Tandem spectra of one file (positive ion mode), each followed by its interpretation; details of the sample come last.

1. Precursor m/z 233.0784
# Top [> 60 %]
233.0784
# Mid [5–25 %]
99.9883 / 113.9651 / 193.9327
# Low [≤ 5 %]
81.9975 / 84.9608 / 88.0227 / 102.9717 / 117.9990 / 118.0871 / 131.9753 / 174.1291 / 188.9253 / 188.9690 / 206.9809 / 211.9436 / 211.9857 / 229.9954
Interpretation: Likely inorganic or metal-containing ion. This scan alone may not settle the call. Confidence 0.78. RT 8.7 min.

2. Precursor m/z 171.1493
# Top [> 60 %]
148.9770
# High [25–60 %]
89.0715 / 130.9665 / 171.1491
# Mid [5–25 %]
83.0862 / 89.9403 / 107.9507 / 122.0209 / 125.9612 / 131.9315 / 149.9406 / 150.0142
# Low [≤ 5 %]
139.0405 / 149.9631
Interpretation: Tentative composition C9H19N2O+. This spectrum alone may not be enough to confirm it. Some main peaks are unassigned, so the spectrum may be mixed. RT 8.7 min.

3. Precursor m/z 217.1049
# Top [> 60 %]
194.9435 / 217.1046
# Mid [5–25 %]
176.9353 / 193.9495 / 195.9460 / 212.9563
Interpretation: Likely inorganic or metal-containing ion. Confidence 0.80. RT 8.7 min.

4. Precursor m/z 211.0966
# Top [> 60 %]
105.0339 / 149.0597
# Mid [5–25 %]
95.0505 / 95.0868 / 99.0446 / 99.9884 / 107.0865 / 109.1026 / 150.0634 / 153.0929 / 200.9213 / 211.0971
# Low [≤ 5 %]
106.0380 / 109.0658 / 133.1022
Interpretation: [M+H]+ of C11H14O4; best candidate, uncertain: 2-(2-Hydroxyethoxy)ethyl benzoate, O=C(OCCOCCO)c1ccccc1. Likely class: Benzene and substituted derivatives. Confidence 0.55. RT 8.7 min.
Structure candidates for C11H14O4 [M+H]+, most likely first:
  2-(2-Hydroxyethoxy)ethyl benzoate, O=C(OCCOCCO)c1ccccc1 55%
  not listed 45%

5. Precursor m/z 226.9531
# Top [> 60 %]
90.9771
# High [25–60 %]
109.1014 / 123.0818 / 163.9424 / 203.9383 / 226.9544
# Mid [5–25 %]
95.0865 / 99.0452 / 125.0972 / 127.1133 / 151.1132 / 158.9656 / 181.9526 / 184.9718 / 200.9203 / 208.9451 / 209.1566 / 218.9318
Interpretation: Likely inorganic or metal-containing ion. This scan alone may not settle the call. Confidence 0.78. RT 8.6 min.

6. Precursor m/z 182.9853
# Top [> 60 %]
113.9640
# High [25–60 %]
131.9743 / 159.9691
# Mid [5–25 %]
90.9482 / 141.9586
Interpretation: Likely inorganic or metal-containing ion. Confidence 0.80. RT 8.7 min.

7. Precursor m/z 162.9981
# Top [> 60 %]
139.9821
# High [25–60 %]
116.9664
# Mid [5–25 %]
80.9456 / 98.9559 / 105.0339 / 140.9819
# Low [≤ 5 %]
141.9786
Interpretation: Likely inorganic or metal-containing ion. Confidence 0.80. RT 8.7 min.

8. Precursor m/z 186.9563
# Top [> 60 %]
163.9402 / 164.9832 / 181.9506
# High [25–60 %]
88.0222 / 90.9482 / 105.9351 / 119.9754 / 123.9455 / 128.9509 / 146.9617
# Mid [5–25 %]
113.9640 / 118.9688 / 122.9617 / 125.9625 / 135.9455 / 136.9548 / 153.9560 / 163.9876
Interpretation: Likely inorganic or metal-containing ion. Confidence 0.80. RT 8.7 min.

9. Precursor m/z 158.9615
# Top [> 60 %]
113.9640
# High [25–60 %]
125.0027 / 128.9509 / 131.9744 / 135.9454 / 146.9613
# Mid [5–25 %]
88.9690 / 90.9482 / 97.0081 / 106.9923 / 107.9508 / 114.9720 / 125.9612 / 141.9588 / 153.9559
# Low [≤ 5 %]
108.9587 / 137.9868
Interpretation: Likely inorganic or metal-containing ion. Confidence 0.80. RT 8.6 min.

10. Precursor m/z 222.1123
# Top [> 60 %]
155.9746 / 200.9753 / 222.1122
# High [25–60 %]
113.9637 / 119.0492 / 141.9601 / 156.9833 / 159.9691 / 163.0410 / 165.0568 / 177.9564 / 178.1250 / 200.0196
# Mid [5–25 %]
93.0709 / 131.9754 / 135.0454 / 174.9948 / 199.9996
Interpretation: Mass differences fit C5H7NO3 to 93.0709. Composition C12H16NO3+; not identified further. This scan alone may not settle the call. Some main peaks are unassigned, so the spectrum may be mixed. RT 8.7 min.

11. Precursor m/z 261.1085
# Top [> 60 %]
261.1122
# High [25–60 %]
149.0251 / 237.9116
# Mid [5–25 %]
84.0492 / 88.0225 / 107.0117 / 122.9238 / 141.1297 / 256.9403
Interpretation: Likely inorganic or metal-containing ion. This scan alone may not settle the call. Confidence 0.78. RT 8.7 min.

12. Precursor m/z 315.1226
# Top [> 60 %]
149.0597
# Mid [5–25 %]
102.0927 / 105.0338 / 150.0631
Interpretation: Likely Diethylene glycol dibenzoate, O=C(OCCOCCOC(=O)c1ccccc1)c1ccccc1 or a close isomer (C18H18O5, [M+H]+). Confidence 0.89. RT 8.7 min.
Structure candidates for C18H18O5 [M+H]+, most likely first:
  Diethylene glycol dibenzoate, O=C(OCCOCCOC(=O)c1ccccc1)c1ccccc1 42%
  not listed 58%

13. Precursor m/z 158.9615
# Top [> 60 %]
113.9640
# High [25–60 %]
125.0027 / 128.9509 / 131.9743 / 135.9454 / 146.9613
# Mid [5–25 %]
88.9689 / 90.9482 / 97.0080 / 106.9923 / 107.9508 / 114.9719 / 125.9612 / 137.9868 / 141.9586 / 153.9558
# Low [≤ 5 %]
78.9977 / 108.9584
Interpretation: Likely inorganic or metal-containing ion. Confidence 0.80. RT 8.7 min.

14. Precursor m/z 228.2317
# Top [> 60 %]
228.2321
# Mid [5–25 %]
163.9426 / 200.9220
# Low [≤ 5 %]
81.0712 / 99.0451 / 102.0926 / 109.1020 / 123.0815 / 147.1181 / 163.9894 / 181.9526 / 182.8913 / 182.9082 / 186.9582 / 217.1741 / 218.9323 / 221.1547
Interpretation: Likely inorganic or metal-containing ion. Confidence 0.80. RT 8.7 min.

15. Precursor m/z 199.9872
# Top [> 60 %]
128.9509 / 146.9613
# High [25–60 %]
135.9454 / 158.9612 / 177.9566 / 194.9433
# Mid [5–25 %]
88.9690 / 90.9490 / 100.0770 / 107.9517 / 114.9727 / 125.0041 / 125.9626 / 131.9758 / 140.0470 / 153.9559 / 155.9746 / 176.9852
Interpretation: Likely inorganic or metal-containing ion. Confidence 0.80. RT 8.6 min.

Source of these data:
Organism: Homo sapiens
Mass spectrometer: Q Exactive
Preparation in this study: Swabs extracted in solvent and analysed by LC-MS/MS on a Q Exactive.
Material: skin swab
Project: MS Group 3 through 3
Keywords: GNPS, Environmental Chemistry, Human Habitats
